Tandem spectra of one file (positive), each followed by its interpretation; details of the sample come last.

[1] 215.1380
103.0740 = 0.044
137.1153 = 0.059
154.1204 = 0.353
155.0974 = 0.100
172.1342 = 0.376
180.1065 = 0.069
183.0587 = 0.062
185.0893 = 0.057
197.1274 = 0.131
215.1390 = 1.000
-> The ion is C10H19N2O3+. A better scan would help confirm this. tR 152 s.

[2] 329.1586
107.0480 = 1.000 C7H7O+
149.0957 = 0.503 C10H13O+
173.0623 = 0.127
185.1670 = 0.180
197.1295 = 0.161
213.1566 = 0.248
215.1084 = 0.210
233.0805 = 0.220 C13H13O4+
275.1260 = 0.207 C16H19O4+
327.0824 = 0.128
-> Tentative composition C16H25O7+. Confidence 0.69. tR 146 s.
Chance of each structure for C16H24O7 [M+H]+: 32% Rhododendrin, CC(CCc1ccc(O)cc1)OC1OC(CO)C(O)C(O)C1O | 3% CC(CCc1ccc(O)cc1)OC1C(O)C(O)OC(CO)C1O | 3% CC(CCc1ccc(O)cc1)OC1C(CO)OC(O)C(O)C1O | 62% none of these

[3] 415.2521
89.0584 = 0.201 C4H9O2+
133.0872 = 0.515
177.1104 = 0.219 C8H17O4+
213.0728 = 0.050
213.1212 = 0.060
215.1404 = 0.047 C15H19O+
221.1369 = 0.095 C10H21O5+
327.2010 = 0.161 C14H31O8+
371.2258 = 0.117 C16H35O9+
415.2520 = 1.000 precursor
-> The ion is C18H39O10+. Confidence 0.99. tR 153 s.

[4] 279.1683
86.0946 = 0.132
120.0770 = 0.340
123.0439 = 0.078 C7H7O2+
132.1017 = 0.266 C6H14NO2+
157.0793 = 0.072
166.0840 = 0.096
181.1180 = 0.068
243.1499 = 0.086 C15H19N2O+
270.1665 = 0.078
279.1714 = 1.000 precursor
-> Tentative composition C15H23N2O3+. Confidence 0.60. tR 146 s.

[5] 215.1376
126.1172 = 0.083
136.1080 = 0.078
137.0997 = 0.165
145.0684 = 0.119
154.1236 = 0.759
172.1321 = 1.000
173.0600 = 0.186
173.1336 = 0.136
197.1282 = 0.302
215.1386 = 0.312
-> The ion is C10H19N2O3+. A better scan would help confirm this. tR 153 s.

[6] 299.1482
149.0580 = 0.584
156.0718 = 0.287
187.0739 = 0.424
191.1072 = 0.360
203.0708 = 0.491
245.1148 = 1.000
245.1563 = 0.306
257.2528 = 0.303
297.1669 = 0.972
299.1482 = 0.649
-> Tentative composition C15H23O6+. A better scan would help confirm this. tR 151 s.

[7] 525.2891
156.0753 = 0.077
219.0997 = 0.065
267.1537 = 0.159
279.1678 = 0.132
281.1382 = 0.173 C15H21O5+
282.1440 = 0.061
283.1516 = 0.104
308.1879 = 0.062
323.1635 = 0.062
525.2869 = 1.000 precursor
-> [M+Na]+ of C22H46O12, probably undecaethylene glycol, OCCOCCOCCOCCOCCOCCOCCOCCOCCOCCOCCO. This ion alone may not settle the call. Confidence 0.71. tR 152 s.

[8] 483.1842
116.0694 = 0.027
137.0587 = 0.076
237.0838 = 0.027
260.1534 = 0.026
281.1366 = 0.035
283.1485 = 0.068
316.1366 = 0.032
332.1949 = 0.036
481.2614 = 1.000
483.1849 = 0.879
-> The ion is C21H32NaO11+. This ion alone may not settle the call. tR 151 s.

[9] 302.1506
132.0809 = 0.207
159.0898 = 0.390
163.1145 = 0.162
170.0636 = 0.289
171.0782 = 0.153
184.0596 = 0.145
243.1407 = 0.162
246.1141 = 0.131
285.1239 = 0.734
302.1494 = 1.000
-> [M+H]+ of C16H19N3O3; probably trp-pro, NC(Cc1c[nH]c2ccccc12)C(=O)N1CCCC1C(=O)O or a near isomer. tR 147 s.

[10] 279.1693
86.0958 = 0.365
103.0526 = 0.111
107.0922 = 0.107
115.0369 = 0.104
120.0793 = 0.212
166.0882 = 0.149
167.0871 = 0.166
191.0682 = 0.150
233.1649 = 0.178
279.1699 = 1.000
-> Ion C15H23N2O3+, likely [M+H]+ of C15H22N2O3; structure open. tR 149 s.

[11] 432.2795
133.0857 = 0.220 C6H13O3+
165.0555 = 0.110
173.0368 = 0.081
177.1080 = 0.094
298.1783 = 0.078
303.0817 = 0.106
327.1951 = 0.092
415.2541 = 1.000 C18H39O10+
416.2577 = 0.275
432.2784 = 0.855 precursor
-> Tentative composition C18H42NO10+. This ion alone may not settle the call. Confidence 0.60. tR 152 s.

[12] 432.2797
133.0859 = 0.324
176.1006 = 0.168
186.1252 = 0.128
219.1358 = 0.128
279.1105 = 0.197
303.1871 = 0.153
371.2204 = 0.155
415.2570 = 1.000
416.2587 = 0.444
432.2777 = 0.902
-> Tentative composition C18H42NO10+. This ion alone may not settle the call. tR 151 s.

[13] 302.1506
91.0563 = 0.156
116.0723 = 0.325
159.0871 = 0.424
179.0802 = 0.148 C9H11N2O2+
182.1159 = 0.132 C10H16NO2+
284.0554 = 0.136
285.1216 = 1.000 C16H17N2O3+
286.1071 = 0.160
286.1291 = 0.258
302.1497 = 0.712 precursor
-> [M+H]+ of C16H19N3O3; probably trp-pro, NC(Cc1c[nH]c2ccccc12)C(=O)N1CCCC1C(=O)O or a near isomer. Confidence 0.75. tR 145 s.
Chance of each structure for C16H19N3O3 [M+H]+: 43% trp-pro, NC(Cc1c[nH]c2ccccc12)C(=O)N1CCCC1C(=O)O | 57% none of these

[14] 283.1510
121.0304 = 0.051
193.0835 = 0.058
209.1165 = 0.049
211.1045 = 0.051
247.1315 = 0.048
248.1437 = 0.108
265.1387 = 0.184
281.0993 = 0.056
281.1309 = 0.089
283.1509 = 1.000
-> Precursor loses H2O to 265.1387. No confident formula. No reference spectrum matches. tR 145 s.

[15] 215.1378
85.0399 = 0.064 C3H5N2O+
151.1151 = 0.044
154.1228 = 0.284 C9H16NO+
155.0682 = 0.064 C8H11O3+
155.1042 = 0.158
172.1335 = 0.304 C9H18NO2+
173.0598 = 0.168
197.0841 = 0.045
197.1259 = 0.149 C10H17N2O2+
215.1395 = 1.000 precursor
-> [M+H]+ of C10H18N2O3, probably Dethiobiotin, CC1NC(=O)NC1CCCCCC(=O)O. Confidence 0.71. tR 151 s.
Chance of each structure for C10H18N2O3 [M+H]+: 71% Dethiobiotin, CC1NC(=O)NC1CCCCCC(=O)O | 29% none of these

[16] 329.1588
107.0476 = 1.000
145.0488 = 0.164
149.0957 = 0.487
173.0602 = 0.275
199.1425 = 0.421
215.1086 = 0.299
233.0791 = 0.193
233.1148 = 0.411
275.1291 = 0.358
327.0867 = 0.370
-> Tentative composition C16H25O7+. A better scan would help confirm this. tR 150 s.

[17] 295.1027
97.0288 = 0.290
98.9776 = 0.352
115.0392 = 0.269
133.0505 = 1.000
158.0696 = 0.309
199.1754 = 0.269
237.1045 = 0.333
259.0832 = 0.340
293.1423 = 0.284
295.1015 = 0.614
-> Tentative composition C11H19O9+. A better scan would help confirm this. tR 150 s.

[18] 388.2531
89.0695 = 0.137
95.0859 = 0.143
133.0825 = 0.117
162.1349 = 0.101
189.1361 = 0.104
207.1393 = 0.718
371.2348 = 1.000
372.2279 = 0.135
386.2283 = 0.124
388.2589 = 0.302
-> The ion is C16H38NO9+. A better scan would help confirm this. tR 145 s.

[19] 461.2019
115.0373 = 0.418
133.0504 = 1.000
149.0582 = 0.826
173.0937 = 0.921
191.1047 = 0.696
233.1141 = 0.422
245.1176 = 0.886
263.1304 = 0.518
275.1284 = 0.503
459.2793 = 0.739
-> The ion is C21H33O11+. A better scan would help confirm this. tR 148 s.

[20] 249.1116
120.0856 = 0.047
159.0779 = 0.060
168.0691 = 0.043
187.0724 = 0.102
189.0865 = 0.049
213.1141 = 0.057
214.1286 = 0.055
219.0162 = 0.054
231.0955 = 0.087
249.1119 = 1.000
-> The ion is C14H17O4+. tR 148 s.

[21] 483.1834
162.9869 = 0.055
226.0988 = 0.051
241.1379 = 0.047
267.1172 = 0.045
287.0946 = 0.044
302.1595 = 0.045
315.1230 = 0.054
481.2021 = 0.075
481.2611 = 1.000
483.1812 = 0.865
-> The ion is C21H32NaO11+. This ion alone may not settle the call. tR 145 s.

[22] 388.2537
133.0844 = 0.141 C6H13O3+
175.1096 = 0.053 C12H15O+
177.1111 = 0.091 C8H17O4+
207.1376 = 0.067 C13H19O2+
209.1532 = 0.055 C13H21O2+
221.1446 = 0.063
327.2025 = 0.054
371.2276 = 1.000 C16H35O9+
372.2272 = 0.115
388.2531 = 0.444 precursor
-> [M+NH4]+ of C16H34O9, probably Octaethylene glycol, OCCOCCOCCOCCOCCOCCOCCOCCO. Confidence 0.83. tR 147 s.
Chance of each structure for C16H34O9 [M+NH4]+: 83% Octaethylene glycol, OCCOCCOCCOCCOCCOCCOCCOCCO | 17% none of these

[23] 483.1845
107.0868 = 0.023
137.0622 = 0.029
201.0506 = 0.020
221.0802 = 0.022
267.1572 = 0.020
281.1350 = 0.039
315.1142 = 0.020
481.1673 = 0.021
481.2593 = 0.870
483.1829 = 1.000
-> The ion is C21H32NaO11+. This ion alone may not settle the call. tR 152 s.

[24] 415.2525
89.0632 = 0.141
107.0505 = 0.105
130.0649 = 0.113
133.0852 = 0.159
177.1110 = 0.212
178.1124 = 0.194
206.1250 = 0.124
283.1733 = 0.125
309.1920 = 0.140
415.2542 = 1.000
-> The ion is C18H39O10+. A better scan would help confirm this. tR 152 s.

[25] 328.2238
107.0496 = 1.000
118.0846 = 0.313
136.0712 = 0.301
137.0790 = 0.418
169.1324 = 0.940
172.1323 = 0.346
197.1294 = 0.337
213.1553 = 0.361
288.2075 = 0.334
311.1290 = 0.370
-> Small ions: 118.0846 C5H12NO2+, 107.0496 C7H7O+. No confident formula. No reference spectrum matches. tR 144 s.

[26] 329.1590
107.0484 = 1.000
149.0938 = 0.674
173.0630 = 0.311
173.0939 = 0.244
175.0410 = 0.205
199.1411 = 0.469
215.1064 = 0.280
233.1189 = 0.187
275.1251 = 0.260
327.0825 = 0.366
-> Tentative composition C16H25O7+. A better scan would help confirm this. tR 149 s.

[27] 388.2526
89.0572 = 0.096
119.0820 = 0.052
133.0860 = 0.090 C6H13O3+
177.1063 = 0.062
189.1297 = 0.054
207.1366 = 0.246 C13H19O2+
208.1422 = 0.049
371.2256 = 1.000 C16H35O9+
372.2312 = 0.145
388.2509 = 0.332 precursor
-> [M+NH4]+ of C16H34O9, probably Octaethylene glycol, OCCOCCOCCOCCOCCOCCOCCOCCO. Class: Organooxygen compounds. A better scan would help confirm this. Confidence 0.85. tR 146 s.
Chance of each structure for C16H34O9 [M+NH4]+: 85% Octaethylene glycol, OCCOCCOCCOCCOCCOCCOCCOCCO | 15% none of these

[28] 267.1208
95.0803 = 0.052
105.0653 = 0.044
159.0766 = 0.056
173.0579 = 0.045 C11H9O2+
186.0775 = 0.048
247.1324 = 0.044
248.1492 = 0.074
249.1105 = 1.000 C14H17O4+
249.1447 = 0.110
250.1129 = 0.102
-> Tentative composition C14H19O5+. Confidence 0.60. tR 146 s.

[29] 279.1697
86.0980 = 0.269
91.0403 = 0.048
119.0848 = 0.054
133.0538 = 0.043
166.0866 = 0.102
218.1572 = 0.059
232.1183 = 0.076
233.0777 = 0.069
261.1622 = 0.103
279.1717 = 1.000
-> Small ions: 119.0848 C9H11+. No confident formula. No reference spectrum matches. tR 150 s.

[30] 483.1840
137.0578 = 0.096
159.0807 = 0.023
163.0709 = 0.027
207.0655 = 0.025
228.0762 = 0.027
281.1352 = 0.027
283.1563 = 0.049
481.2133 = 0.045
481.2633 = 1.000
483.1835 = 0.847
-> The ion is C21H32NaO11+. This ion alone may not settle the call. Some main peaks are unassigned, so the spectrum may be mixed. tR 148 s.

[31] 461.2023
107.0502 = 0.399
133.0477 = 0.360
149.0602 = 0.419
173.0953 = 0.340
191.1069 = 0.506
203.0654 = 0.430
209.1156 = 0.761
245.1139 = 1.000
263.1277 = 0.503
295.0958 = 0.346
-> The ion is C21H33O11+. A better scan would help confirm this. Some main peaks are unassigned, so the spectrum may be mixed. tR 151 s.

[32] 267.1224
120.0810 = 0.075
157.0648 = 0.110 C11H9O+
159.0843 = 0.120
188.0763 = 0.091
204.0825 = 0.158
219.0999 = 0.146 C13H15O3+
231.1123 = 0.114
249.1118 = 1.000 C14H17O4+
250.1132 = 0.285
267.1194 = 0.140 precursor
-> Tentative composition C14H19O5+. Confidence 0.84. tR 145 s.

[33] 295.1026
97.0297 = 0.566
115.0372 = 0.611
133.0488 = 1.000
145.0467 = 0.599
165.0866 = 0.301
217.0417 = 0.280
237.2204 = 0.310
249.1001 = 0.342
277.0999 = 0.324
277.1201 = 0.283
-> Ion C11H19O9+, likely [M+H]+ of C11H18O9; structure open. Some main peaks are unassigned, so the spectrum may be mixed. tR 152 s.

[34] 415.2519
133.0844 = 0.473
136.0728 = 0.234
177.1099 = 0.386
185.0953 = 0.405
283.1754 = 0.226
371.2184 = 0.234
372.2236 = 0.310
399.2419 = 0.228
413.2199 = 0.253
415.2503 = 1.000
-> The ion is C18H39O10+. A better scan would help confirm this. Some main peaks are unassigned, so the spectrum may be mixed. tR 144 s.

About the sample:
Organism or sample type: Homo sapiens
MS platform: maXis
Preparation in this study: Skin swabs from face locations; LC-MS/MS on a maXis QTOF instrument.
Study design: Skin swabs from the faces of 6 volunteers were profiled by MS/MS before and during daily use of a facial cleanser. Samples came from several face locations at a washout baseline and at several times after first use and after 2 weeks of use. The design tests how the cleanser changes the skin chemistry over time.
This injection: material: facial skin swab; treatment: Colgate facial cleanser; time: day 1, 4 hours after first use
Title: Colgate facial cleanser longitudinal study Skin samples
Keywords: Facial cleanser, skin, temporal
